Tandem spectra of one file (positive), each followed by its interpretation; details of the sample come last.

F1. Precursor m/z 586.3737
228.1234 429 C11H18NO4+
437.3037 467 C29H41O3+
484.3432 332 C30H46NO4+
522.3557 372 C30H50O7+•
524.3375 328 C32H46NO5+ (C2H6O2 lost)
558.3785 456 C33H52NO6+ (CO lost)
568.3656 610 C34H50NO6+ (H2O lost)
583.4175 999
584.4266 799
586.3737 438 C34H52NO7+ (precursor)
Best ion formula, uncertain: C34H52NO7+. Estimated probability 0.68. Elutes at 383 s.

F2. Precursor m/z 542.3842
169.0858 20 C9H13O3+
186.1123 15 C9H16NO3+
496.3802 110 C32H50NO3+ (CH2O2 lost)
497.3843 41
516.3685 18 C31H50NO5+ (C2H2 lost)
524.3741 48 C33H50NO4+ (H2O lost)
525.3792 17
526.3526 36 C32H48NO5+ (CH4 lost)
540.3704 23
542.3841 999 C33H52NO5+ (precursor)
Best ion formula, uncertain: C33H52NO5+. Estimated probability 0.70. Elutes at 383 s.

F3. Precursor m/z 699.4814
148.0867 99
149.0937 137 C8H14NaO+
191.1048 999 C10H16NaO2+
192.1103 230
193.1204 373 C10H18NaO2+
209.1138 76
361.2352 696 C20H34NaO4+
362.2381 193
Best ion formula, uncertain: C40H68NaO8+. Estimated probability 0.76. Elutes at 400 s.

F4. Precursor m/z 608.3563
154.0461 7
506.3195 35
561.3651 23
562.3535 47 C33H49NNaO5+ (CH2O2 lost)
563.3569 19
564.3567 9
565.3660 8
580.3578 9
606.4436 17
608.3544 999 C34H51NNaO7+ (precursor)
Best ion formula, uncertain: C34H51NNaO7+. Another ion of the same compound would help confirm this. Estimated probability 0.84. Elutes at 384 s.

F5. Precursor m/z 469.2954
121.1016 237 C9H13+
133.1017 283 C10H13+
145.1017 347 C11H13+
159.1177 368 C12H15+
185.0810 999 C9H13O4+
187.1461 235
231.1756 289 C16H23O+
245.1876 327
257.1905 232 C18H25O+
271.2054 344 C19H27O+
Best ion formula, uncertain: C29H41O5+. Estimated probability 0.53. Elutes at 388 s.

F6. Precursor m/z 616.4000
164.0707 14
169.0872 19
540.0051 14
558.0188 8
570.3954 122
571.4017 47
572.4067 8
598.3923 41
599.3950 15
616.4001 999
Losses from the precursor: H2O to 598.3923, CH2O2 to 570.3954. No confident formula. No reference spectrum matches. Elutes at 406 s.

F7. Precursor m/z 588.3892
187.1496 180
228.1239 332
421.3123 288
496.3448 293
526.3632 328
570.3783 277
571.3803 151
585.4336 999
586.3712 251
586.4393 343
Best ion formula, uncertain: C34H54NO7+. Elutes at 391 s.

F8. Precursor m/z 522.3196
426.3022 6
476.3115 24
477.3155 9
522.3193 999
The ion is C30H45NNaO5+. Another ion of the same compound would help confirm this. Elutes at 398 s.

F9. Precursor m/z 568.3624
182.0809 50 C9H12NO3+
256.1181 32 C12H18NO5+
470.3276 19 C29H44NO4+ (C3H7NaO2 lost)
494.3271 147
495.3286 47
496.3430 209 C31H46NO4+ (CH5NaO2 lost)
497.3453 61
498.3542 10 C29H49NNaO4+ (C3H2O2 lost)
566.3455 53
568.3629 999 C32H51NNaO6+ (precursor)
Best ion formula, uncertain: C32H51NNaO6+. Another ion of the same compound would help confirm this. Estimated probability 0.66. Elutes at 385 s.

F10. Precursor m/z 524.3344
140.0703 33 C7H10NO2+
214.1067 20 C10H16NO4+
452.3169 134 C29H42NO3+ (CH5NaO2 lost)
453.3207 41
454.3295 13 C27H45NNaO3+ (C3H2O2 lost)
478.3311 30 C29H45NNaO3+ (CH2O2 lost)
510.3612 41
521.4045 11
522.3939 50
524.3346 999 C30H47NNaO5+ (precursor)
C30H47NNaO5+; most likely C30H47NO5 as [M+Na]+. No structure assigned. Another ion of the same compound would help confirm this. Estimated probability 0.84. Elutes at 382 s.

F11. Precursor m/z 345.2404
105.0701 34 C8H9+
119.0842 29
135.1167 83 C10H15+
159.1188 30
173.1326 41 C13H17+
177.1280 31 C12H17O+
193.1202 306 C10H18NaO2+
211.1338 27 C12H19O3+
343.2230 204
345.2395 999 C20H34NaO3+ (precursor)
C20H34NaO3+; most likely C20H34O3 as [M+Na]+. No structure assigned. Estimated probability 0.70. Elutes at 386 s.
Possible structures for C20H34O3 [M+Na]+ (probability): CC1(C)C2CCC1(C)C(O)(OC1(O)CC3CCC1(C)C3(C)C)C2 6% | 3,7-dimethyloct-6-enoyl 3,7-dimethyloct-6-enoate, CC(C)=CCCC(C)CC(=O)OC(=O)CC(C)CCC=C(C)C 6% | dec-9-enoyl dec-9-enoate, C=CCCCCCCCC(=O)OC(=O)CCCCCCCC=C 5% | 4-cyclohexylbutanoyl 4-cyclohexylbutanoate, O=C(CCCC1CCCCC1)OC(=O)CCCC1CCCCC1 5% | something else 78%

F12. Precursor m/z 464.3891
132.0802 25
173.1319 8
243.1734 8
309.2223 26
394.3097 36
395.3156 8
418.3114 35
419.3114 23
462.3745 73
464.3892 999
Fragments with one fitting formula: 173.1319 C13H17+, 132.0802 C9H10N+. No confident formula. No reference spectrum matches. Elutes at 400 s.

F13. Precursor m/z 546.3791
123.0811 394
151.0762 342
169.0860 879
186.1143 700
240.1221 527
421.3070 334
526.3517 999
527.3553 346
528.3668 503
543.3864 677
Best ion formula, uncertain: C32H52NO6+. Elutes at 390 s.

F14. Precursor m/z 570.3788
194.1172 41 C11H16NO2+
494.3262 50 C31H44NO4+ (C3H8O2 lost)
496.3431 483 C31H46NO4+ (C3H6O2 lost)
497.3477 173
498.3496 31
524.3732 30 C33H50NO4+ (CH2O2 lost)
568.3956 355
570.3791 999 C34H52NO6+ (precursor)
Best ion formula, uncertain: C34H52NO6+. Estimated probability 0.53. Elutes at 386 s.

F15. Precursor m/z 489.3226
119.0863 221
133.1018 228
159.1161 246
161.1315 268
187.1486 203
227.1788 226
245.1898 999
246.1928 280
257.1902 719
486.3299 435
Fragments with one fitting formula: 133.1018 C10H13+, 119.0863 C9H11+. No confident formula. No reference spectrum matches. Elutes at 392 s.

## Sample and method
Source given for the study: Acinonyx jubatus
Instrument: maXis
Study design: Fecal metabolomics of captive cheetahs during a diet change between meat diets, studied in relation to liver disease (necrosis). Feed, water and blank samples are included as controls. Samples were collected before, during and after the diet transition.
Preparation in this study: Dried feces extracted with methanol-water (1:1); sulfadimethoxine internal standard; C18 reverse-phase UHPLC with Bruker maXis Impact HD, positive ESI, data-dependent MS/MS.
This injection: method: C18 positive ESI maXis
Data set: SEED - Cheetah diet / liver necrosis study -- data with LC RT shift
